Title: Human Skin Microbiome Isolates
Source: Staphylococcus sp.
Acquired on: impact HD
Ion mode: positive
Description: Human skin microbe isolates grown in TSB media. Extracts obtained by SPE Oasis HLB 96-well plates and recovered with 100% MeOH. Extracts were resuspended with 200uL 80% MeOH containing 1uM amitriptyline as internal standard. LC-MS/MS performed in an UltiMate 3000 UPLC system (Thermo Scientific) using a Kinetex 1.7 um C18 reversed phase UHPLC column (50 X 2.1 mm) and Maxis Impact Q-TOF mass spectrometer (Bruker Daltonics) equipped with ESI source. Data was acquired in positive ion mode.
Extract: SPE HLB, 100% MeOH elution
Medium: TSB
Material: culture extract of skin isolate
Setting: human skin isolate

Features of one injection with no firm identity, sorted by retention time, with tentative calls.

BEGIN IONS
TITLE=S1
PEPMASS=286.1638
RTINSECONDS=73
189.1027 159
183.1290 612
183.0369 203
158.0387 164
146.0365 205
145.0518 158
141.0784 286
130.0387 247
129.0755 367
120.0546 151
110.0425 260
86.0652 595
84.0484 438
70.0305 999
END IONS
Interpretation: Unassigned.

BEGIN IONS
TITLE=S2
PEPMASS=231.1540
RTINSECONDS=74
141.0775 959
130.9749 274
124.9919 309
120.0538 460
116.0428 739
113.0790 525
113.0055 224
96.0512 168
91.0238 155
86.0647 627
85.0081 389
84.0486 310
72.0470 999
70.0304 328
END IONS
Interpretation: Not annotated.

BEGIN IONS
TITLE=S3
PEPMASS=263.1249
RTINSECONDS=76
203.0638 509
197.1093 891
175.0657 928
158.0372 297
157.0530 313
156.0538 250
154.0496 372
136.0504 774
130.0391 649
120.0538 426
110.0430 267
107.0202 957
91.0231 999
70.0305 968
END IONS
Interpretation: No annotation.

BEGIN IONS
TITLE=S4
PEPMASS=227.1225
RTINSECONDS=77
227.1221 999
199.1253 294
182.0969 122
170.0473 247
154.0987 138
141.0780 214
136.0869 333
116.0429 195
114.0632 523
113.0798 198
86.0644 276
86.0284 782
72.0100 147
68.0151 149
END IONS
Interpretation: The ion at 114.0632 would be the monomer if this is a proton-bound dimer.

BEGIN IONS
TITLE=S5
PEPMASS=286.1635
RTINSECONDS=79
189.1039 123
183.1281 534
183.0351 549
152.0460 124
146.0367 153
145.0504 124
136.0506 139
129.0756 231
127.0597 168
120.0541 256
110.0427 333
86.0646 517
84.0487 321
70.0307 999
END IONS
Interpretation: Unknown.

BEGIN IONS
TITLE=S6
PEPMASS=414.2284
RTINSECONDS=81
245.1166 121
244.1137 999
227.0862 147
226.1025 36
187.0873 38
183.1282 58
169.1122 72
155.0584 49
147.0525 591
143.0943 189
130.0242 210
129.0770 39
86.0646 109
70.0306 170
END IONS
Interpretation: Reads as magnesium adduct ion (MgC18H36N3O4S+). Estimated probability 0.63.

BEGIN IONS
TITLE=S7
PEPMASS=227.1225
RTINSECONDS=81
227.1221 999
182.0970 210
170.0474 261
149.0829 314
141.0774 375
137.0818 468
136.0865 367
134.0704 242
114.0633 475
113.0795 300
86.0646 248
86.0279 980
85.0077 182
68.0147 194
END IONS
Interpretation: Not annotated.

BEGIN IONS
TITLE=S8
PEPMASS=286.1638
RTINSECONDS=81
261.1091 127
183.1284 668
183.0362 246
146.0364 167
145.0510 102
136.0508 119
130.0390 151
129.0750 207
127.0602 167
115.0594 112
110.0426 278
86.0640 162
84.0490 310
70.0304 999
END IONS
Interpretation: No confident match or formula.

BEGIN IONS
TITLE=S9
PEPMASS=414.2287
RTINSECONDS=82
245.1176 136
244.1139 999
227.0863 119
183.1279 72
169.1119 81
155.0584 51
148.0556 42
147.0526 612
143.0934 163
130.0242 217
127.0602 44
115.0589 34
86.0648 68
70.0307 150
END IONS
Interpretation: Reads as magnesium adduct ion (MgC18H36N3O4S+). Estimated probability 0.63.

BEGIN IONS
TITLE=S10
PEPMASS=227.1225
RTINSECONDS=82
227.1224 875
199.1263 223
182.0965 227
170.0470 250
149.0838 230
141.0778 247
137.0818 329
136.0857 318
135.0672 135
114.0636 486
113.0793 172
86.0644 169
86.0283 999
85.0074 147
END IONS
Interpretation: Precursor loses CO to 199.1263.

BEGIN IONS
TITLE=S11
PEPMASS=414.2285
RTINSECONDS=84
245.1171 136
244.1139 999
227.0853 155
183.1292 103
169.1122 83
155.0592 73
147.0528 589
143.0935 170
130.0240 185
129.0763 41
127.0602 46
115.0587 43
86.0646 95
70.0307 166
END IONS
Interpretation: Reads as magnesium adduct ion (MgC18H36N3O4S+). Estimated probability 0.63.

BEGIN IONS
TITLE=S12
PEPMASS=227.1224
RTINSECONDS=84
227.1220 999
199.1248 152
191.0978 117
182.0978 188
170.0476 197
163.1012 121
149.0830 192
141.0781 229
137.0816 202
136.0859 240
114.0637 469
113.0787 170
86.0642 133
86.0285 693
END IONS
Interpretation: The ion at 114.0637 would be the monomer if this is a proton-bound dimer.

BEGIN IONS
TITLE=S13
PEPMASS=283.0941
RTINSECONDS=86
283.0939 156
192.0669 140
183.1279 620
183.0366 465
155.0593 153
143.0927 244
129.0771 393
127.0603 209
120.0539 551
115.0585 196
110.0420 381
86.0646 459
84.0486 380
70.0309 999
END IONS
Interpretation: Small ions: 143.0927 C5H11N4O+.

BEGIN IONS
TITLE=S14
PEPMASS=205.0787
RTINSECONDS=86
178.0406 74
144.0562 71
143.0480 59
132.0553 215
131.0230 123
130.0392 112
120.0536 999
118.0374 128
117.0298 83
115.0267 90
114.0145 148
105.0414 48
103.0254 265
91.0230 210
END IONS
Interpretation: Precursor loses C3H9NO2 to 114.0145.

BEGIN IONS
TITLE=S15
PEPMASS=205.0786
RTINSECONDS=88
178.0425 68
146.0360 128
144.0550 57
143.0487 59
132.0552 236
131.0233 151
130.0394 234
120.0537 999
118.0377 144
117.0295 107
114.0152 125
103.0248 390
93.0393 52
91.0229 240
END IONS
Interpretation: Precursor loses C3H9NO2 to 114.0152.
